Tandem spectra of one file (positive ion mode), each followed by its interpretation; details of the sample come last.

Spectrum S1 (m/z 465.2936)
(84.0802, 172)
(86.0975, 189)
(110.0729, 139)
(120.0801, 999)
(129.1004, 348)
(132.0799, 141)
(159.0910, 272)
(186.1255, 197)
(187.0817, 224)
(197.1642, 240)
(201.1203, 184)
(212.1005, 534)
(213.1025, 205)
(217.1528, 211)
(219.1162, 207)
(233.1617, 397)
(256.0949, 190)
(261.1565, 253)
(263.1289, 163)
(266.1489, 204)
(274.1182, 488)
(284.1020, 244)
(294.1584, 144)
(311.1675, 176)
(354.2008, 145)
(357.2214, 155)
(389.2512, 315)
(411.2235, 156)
By mass alone: 159.0910 C10H11N2+, 132.0799 C9H10N+, 120.0801 C8H10N+, 84.0802 C5H10N+. No formula scored well. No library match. RT 4.1 min.

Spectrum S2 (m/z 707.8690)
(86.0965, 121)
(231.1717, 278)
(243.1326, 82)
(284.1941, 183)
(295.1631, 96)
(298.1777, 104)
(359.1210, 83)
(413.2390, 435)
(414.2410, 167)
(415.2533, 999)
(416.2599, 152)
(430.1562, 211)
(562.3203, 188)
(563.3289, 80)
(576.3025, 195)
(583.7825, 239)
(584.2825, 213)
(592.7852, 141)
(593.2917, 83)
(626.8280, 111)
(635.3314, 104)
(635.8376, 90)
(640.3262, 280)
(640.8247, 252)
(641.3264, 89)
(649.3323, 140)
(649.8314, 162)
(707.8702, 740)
By mass alone: 86.0965 C5H12N+. No formula scored well. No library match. RT 4.1 min.

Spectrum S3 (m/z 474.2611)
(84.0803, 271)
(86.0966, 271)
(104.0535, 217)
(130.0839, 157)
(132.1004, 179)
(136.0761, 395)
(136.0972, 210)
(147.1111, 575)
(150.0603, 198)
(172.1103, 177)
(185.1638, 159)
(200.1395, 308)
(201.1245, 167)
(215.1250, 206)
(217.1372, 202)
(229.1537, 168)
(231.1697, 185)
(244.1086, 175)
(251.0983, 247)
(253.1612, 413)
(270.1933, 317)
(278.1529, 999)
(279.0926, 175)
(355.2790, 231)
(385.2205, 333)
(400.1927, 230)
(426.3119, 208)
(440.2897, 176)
By mass alone: 136.0972 C5H14NO3+, 136.0761 C8H10NO+, 86.0966 C5H12N+, 84.0803 C5H10N+. No formula scored well. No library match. RT 4.3 min.

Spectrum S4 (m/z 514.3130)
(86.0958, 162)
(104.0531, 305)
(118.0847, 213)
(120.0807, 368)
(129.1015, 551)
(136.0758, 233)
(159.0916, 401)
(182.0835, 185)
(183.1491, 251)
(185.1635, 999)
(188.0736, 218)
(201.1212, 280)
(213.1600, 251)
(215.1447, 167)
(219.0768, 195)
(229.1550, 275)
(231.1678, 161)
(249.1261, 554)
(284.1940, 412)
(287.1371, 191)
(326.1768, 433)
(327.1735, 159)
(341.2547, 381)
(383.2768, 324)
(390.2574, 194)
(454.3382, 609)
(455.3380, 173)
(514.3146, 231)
By mass alone: 159.0916 C10H11N2+, 136.0758 C8H10NO+, 120.0807 C8H10N+, 86.0958 C5H12N+. No formula scored well. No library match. RT 4.3 min.

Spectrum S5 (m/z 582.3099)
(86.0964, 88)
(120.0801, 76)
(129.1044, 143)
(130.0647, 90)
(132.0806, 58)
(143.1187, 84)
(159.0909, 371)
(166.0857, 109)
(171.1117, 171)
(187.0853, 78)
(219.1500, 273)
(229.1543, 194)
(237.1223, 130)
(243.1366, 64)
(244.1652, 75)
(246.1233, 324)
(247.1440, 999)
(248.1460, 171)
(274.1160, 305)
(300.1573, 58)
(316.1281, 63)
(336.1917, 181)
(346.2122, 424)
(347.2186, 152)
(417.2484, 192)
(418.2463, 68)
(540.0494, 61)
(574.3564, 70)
By mass alone: 159.0909 C10H11N2+, 132.0806 C9H10N+, 130.0647 C9H8N+, 120.0801 C8H10N+, 86.0964 C5H12N+. No formula scored well. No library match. RT 4.2 min.

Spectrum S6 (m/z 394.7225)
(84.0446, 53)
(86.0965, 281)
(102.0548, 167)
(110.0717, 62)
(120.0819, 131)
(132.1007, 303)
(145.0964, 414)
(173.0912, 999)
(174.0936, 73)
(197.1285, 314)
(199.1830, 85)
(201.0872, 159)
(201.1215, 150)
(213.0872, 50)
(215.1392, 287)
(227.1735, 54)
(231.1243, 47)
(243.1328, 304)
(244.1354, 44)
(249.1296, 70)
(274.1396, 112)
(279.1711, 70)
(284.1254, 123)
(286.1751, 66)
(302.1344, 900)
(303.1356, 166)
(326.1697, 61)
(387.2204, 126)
By mass alone: 173.0912 C7H13N2O3+, 145.0964 C6H13N2O2+, 102.0548 C4H8NO2+, 86.0965 C5H12N+, 84.0446 C4H6NO+. No formula scored well. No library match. RT 4.2 min.

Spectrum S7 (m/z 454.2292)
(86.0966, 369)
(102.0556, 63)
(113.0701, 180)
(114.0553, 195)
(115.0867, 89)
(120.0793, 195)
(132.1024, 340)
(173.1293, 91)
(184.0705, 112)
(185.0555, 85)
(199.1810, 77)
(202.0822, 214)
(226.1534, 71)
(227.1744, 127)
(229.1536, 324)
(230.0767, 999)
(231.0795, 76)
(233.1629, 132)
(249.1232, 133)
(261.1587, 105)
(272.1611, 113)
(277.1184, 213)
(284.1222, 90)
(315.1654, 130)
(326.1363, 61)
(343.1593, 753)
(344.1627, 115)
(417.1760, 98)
By mass alone: 115.0867 C5H11N2O+, 114.0553 C5H8NO2+, 113.0701 C5H9N2O+, 86.0966 C5H12N+. No formula scored well. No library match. RT 4.1 min.

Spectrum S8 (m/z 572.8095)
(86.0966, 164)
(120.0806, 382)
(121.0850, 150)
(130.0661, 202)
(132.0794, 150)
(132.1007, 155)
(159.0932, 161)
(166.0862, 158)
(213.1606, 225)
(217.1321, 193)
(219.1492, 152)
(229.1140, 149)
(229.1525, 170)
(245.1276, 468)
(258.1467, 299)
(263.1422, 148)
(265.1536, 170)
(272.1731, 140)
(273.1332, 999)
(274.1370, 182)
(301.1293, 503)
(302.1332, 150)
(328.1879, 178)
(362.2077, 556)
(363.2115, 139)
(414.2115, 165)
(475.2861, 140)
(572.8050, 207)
By mass alone: 120.0806 C8H10N+, 86.0966 C5H12N+. No formula scored well. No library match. RT 4.3 min.

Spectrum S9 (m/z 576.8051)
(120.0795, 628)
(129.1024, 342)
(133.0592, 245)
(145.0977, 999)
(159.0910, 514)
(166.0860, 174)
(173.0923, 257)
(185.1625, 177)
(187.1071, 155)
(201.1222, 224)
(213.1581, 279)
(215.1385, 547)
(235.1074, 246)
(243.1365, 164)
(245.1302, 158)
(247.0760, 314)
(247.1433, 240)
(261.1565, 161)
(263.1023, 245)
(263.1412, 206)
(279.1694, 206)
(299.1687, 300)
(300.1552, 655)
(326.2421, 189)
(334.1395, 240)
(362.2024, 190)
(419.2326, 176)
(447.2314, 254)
By mass alone: 159.0910 C10H11N2+, 129.1024 C6H13N2O+. No formula scored well. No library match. RT 4.2 min.

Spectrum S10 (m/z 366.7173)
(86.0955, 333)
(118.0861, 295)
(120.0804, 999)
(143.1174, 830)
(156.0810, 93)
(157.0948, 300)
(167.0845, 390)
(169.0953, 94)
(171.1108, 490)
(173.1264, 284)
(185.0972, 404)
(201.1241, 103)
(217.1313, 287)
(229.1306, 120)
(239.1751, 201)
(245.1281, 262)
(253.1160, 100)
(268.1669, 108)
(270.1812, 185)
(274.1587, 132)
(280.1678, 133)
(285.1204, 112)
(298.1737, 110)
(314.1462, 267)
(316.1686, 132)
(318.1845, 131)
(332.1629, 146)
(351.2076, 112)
By mass alone: 156.0810 C11H10N+, 143.1174 C7H15N2O+, 120.0804 C8H10N+, 118.0861 C5H12NO2+. No formula scored well. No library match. RT 4.2 min.

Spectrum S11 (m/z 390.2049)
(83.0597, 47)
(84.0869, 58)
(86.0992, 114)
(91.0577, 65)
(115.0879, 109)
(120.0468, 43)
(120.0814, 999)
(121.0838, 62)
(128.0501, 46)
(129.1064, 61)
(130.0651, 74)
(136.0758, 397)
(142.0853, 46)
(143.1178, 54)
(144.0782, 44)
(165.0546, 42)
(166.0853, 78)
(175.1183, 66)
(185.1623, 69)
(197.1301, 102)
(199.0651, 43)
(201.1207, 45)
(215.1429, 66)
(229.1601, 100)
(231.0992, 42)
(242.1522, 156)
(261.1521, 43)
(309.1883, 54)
By mass alone: 143.1178 C7H15N2O+, 136.0758 C8H10NO+, 130.0651 C9H8N+. No formula scored well. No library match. RT 4.2 min.

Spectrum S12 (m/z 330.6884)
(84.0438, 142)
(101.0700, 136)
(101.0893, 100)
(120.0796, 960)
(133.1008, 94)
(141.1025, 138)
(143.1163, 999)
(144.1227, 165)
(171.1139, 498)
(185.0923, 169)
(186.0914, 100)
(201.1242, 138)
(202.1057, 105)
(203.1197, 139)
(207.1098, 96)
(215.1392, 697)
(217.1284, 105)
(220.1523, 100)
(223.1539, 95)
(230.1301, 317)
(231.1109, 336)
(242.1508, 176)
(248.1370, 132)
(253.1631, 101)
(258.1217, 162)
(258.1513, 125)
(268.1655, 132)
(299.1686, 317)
By mass alone: 84.0438 C4H6NO+. No formula scored well. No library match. RT 4.1 min.

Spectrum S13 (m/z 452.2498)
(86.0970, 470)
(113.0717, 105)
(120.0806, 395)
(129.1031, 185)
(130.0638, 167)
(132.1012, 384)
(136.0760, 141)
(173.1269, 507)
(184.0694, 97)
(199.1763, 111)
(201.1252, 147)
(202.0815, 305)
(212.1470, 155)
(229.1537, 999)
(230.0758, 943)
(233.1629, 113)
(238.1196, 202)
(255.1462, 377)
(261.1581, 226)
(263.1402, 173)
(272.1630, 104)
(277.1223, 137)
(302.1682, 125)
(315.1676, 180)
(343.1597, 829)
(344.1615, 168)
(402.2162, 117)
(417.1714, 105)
By mass alone: 136.0760 C8H10NO+, 120.0806 C8H10N+. No formula scored well. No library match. RT 4.1 min.

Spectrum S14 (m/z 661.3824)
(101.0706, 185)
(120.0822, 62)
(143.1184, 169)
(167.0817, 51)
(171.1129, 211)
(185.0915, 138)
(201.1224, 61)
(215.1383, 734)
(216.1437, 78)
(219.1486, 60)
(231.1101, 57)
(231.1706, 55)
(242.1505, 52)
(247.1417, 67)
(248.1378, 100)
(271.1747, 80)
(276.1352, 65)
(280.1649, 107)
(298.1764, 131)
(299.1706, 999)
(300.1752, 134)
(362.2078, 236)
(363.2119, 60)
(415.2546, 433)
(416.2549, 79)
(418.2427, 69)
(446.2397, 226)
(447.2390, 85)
By mass alone: 171.1129 C8H15N2O2+, 167.0817 C8H11N2O2+, 101.0706 C4H9N2O+. No formula scored well. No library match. RT 4.1 min.

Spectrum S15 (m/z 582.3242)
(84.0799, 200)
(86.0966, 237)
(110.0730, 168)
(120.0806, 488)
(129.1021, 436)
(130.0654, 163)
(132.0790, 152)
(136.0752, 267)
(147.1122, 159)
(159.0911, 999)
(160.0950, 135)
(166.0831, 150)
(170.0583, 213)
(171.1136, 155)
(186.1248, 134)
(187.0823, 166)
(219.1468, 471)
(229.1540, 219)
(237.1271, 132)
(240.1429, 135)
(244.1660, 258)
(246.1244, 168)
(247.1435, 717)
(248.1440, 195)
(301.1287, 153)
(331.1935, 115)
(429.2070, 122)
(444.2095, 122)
By mass alone: 159.0911 C10H11N2+, 147.1122 C6H15N2O2+, 136.0752 C8H10NO+, 130.0654 C9H8N+, 129.1021 C6H13N2O+, 120.0806 C8H10N+, 86.0966 C5H12N+. No formula scored well. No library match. RT 4.2 min.

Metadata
Organism or sample type: Homo sapiens
Instrument: maXis
Preparation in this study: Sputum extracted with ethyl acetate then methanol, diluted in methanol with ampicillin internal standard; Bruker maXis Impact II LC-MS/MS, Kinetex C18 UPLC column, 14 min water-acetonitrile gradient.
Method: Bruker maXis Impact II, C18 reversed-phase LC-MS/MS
Material: sputum
Extract: ethyl acetate and methanol
Clinical group: cystic fibrosis
Study: Longitudinal CF Sputum Samples
